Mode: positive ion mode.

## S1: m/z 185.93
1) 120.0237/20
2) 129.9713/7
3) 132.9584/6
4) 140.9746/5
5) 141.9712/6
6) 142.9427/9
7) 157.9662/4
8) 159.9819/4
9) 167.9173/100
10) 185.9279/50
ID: Likely inorganic or metal-containing ion. RT = 14.3 min

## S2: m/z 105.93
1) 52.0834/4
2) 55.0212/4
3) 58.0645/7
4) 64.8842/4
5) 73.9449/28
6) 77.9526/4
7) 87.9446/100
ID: Likely inorganic or metal-containing ion. A better scan would help confirm this. RT = 13.8 min

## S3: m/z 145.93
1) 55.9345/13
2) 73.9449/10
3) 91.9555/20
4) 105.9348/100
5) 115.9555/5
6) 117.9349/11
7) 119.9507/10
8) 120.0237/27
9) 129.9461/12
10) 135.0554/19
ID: Likely inorganic or metal-containing ion. RT = 14.0 min

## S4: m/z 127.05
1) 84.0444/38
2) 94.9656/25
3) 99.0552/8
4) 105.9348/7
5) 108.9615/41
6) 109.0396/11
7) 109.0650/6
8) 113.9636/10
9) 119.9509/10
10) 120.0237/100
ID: No formula scored well. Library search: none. RT = 13.6 min

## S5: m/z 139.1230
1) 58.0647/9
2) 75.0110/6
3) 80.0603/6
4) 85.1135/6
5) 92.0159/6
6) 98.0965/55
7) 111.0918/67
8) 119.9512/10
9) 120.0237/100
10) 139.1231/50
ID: No formula scored well. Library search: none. RT = 13.0 min

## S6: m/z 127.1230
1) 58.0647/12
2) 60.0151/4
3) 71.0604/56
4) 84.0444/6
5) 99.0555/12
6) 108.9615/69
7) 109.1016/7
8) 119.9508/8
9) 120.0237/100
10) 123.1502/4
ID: No formula scored well. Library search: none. RT = 12.8 min

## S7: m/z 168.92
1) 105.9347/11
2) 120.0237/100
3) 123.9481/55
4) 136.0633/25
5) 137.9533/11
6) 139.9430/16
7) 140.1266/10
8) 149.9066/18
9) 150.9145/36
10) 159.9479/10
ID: No formula scored well. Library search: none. RT = 13.7 min

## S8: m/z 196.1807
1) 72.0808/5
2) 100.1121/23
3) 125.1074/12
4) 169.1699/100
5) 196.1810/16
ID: No formula scored well. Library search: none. RT = 13.3 min

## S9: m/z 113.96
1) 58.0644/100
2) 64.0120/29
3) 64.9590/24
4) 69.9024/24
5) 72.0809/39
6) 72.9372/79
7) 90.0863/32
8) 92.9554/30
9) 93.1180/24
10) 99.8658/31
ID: No formula scored well. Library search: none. RT = 12.9 min

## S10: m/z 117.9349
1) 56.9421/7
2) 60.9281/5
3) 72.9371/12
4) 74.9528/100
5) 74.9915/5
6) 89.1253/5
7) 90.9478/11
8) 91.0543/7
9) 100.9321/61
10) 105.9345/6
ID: Likely inorganic or metal-containing ion. RT = 14.5 min

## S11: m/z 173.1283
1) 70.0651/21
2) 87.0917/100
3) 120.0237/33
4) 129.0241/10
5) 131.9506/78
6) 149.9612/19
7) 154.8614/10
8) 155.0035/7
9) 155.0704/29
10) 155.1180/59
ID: No formula scored well. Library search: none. RT = 13.1 min

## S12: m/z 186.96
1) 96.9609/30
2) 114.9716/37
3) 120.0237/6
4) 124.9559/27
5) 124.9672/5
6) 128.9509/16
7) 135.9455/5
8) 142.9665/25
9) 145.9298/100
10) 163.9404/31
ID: Likely inorganic or metal-containing ion. RT = 13.9 min

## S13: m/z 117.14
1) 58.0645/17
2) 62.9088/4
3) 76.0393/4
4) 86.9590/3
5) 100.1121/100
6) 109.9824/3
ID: No formula scored well. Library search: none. RT = 13.0 min

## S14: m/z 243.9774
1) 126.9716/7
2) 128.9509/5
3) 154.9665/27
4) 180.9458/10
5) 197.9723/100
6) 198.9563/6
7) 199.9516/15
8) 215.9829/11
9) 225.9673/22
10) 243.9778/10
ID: Likely inorganic or metal-containing ion. RT = 13.6 min

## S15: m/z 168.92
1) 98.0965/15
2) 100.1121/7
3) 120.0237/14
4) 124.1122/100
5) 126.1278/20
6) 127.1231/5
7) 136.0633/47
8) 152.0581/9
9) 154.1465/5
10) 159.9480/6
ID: No formula scored well. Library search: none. RT = 13.2 min

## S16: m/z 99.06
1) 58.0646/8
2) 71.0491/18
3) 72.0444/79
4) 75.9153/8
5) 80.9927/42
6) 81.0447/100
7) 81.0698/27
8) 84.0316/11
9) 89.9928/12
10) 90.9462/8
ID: No formula scored well. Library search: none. RT = 13.6 min

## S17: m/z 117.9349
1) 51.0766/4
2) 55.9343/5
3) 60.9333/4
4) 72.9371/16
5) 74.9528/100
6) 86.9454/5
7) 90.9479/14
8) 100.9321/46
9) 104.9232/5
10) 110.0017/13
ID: Likely inorganic or metal-containing ion. RT = 13.4 min

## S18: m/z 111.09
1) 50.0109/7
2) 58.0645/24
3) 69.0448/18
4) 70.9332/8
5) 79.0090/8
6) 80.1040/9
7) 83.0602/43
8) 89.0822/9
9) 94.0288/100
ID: No formula scored well. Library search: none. RT = 13.1 min

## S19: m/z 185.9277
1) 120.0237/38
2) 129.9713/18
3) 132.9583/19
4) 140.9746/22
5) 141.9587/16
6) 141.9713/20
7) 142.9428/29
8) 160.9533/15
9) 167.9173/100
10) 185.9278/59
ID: Likely inorganic or metal-containing ion. RT = 13.6 min

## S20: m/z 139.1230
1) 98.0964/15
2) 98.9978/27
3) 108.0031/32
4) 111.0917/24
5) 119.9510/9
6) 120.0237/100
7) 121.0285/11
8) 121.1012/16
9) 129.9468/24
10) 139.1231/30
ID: No formula scored well. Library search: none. RT = 13.6 min

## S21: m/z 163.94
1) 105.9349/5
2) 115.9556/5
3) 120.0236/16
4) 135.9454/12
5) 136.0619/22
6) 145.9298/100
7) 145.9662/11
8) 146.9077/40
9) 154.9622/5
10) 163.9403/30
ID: Likely inorganic or metal-containing ion. RT = 13.9 min

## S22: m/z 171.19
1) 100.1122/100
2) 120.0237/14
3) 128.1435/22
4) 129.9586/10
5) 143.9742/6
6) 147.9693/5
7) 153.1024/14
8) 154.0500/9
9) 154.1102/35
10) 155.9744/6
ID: No formula scored well. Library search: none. RT = 13.1 min

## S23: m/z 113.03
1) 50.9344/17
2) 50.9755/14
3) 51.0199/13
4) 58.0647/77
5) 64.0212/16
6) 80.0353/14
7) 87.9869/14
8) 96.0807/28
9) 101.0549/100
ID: No formula scored well. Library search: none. RT = 12.7 min

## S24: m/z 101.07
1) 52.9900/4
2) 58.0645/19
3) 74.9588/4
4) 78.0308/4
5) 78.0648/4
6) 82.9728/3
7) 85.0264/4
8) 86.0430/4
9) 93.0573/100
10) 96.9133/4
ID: No formula scored well. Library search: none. RT = 12.7 min

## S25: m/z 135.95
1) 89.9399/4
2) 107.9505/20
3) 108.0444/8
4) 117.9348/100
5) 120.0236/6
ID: Likely inorganic or metal-containing ion. RT = 13.0 min

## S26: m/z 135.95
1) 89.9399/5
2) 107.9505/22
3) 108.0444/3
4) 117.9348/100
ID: Likely inorganic or metal-containing ion. RT = 13.5 min

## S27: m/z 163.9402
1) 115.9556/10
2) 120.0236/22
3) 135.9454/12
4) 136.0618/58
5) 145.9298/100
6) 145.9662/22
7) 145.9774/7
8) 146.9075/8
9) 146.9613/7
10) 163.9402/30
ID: Likely inorganic or metal-containing ion. RT = 14.4 min

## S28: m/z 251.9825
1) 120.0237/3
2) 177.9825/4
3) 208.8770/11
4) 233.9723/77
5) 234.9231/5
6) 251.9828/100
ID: No formula scored well. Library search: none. RT = 13.8 min

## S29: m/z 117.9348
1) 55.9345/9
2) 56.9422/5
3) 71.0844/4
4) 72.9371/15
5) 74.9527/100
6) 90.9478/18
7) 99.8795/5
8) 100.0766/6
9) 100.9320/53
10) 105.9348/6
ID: Likely inorganic or metal-containing ion. RT = 14.0 min

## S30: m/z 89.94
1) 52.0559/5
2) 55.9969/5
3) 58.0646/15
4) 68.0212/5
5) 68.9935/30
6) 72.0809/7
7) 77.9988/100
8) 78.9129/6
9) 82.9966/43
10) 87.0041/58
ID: No formula scored well. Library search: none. RT = 12.8 min

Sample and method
Source given for the study: environmental samples
MS platform: LTQ Orbitrap Velos Pro
Time: day 14
Microcosm type: biotic
Setting: West Elk stream
Health: hydraulic fracturing unimpacted
Treatment: DBNPA biocide
Material: stream water
Data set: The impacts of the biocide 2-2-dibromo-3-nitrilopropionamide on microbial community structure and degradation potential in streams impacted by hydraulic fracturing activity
